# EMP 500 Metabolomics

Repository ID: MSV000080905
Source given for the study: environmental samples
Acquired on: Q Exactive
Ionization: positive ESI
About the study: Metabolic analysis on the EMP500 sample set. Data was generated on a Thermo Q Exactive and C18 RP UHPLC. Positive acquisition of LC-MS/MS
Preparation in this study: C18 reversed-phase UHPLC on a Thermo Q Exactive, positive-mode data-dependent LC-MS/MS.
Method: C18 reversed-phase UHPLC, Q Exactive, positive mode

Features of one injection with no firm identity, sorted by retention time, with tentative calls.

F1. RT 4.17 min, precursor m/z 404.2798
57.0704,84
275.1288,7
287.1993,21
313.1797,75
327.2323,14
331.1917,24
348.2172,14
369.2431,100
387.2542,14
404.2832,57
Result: Candidate ion formulas, none certain: C24H38NO4+ (score 0.86, explains 74%). Under C24H38NO4+: fragments: 387.2542 C24H35O4+, 369.2431 C24H33O3+, 348.2172 C20H30NO4+, 331.1917 C20H27O4+, 327.2323 C22H31O2+, 287.1993 C19H27O2+, 275.1288 C16H19O4+, 57.0704 C4H9+. Losses from the precursor: NH3 to 387.2542, H2O + NH3 to 369.2431, C4H8 to 348.2172.

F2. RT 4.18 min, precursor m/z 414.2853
57.0704,17 [C4H9+]
119.0857,100 [C9H11+]
133.0652,5 [C9H9O+]
135.0805,6 [C9H11O+]
137.0963,9 [C9H13O+]
165.0914,6 [C10H13O2+]
165.1276,52 [C11H17O+]
277.1797,20
Result: C22H40NO6+; most likely C22H36O6 as [M+NH4]+. No structure assigned.

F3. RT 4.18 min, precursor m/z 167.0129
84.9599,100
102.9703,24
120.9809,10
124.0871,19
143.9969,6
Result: Likely calcium adduct ion: CaC5H7N2O2+.

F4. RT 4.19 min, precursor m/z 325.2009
57.0704,11 [C4H9+]
111.0442,6 [C6H7O2+]
153.0548,9 [C8H9O3+]
181.0497,6 [C9H9O4+]
209.1175,100 [C12H17O3+]
210.1209,6
237.1124,88 [C13H17O4+]
238.1156,6
269.1382,19 [C14H21O5+]
293.1743,7 [C17H25O4+]
Result: C18H29O5+; most likely C18H28O5 as [M+H]+. No structure assigned.

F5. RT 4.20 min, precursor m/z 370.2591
57.0704,14 [C4H9+]
83.0494,16 [C5H7O+]
95.0856,7 [C7H11+]
209.1176,69 [C12H17O3+]
237.1125,100
238.1156,6
269.1381,40 [C14H21O5+]
293.1750,22 [C17H25O4+]
313.1203,11
325.2010,45 [C18H29O5+]
Result: Tentative composition C20H36NO5+.

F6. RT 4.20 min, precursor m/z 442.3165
57.0705,68 [C4H9+]
80.9481,18
102.0914,41 [C5H12NO+]
123.1170,23 [C9H15+]
137.0960,29 [C9H13O+]
165.0907,17 [C10H13O2+]
165.1277,100 [C11H17O+]
216.1236,11 [C10H18NO4+]
277.1792,76
386.1946,20
Result: Tentative composition C24H44NO6+. This scan alone may not settle the call.

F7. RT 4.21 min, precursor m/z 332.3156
56.0500,6 [C3H6N+]
57.0704,5 [C4H9+]
58.0657,6 [C3H8N+]
74.0604,8 [C3H8NO+]
88.0759,10 [C4H10NO+]
122.0814,9 [C4H12NO3+]
276.1594,35
277.1627,5
284.2947,35 [C18H38NO+]
332.3161,100 [precursor]
Result: Tentative composition C19H42NO3+.

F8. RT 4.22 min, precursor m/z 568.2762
57.0705,47 [C4H9+]
165.1277,9 [C11H17O+]
183.1383,100 [C11H19O2+]
189.0912,4 [C12H13O2+]
243.1372,9 [C16H19O2+]
289.1800,8 [C18H25O3+]
299.1639,12 [C19H23O3+]
317.1754,11 [C19H25O4+]
401.2339,16 [C24H33O5+]
477.2496,18 [C26H37O8+]
Result: C28H42NO11+; most likely C28H38O11 as [M+NH4]+. No structure assigned. This scan alone may not settle the call.
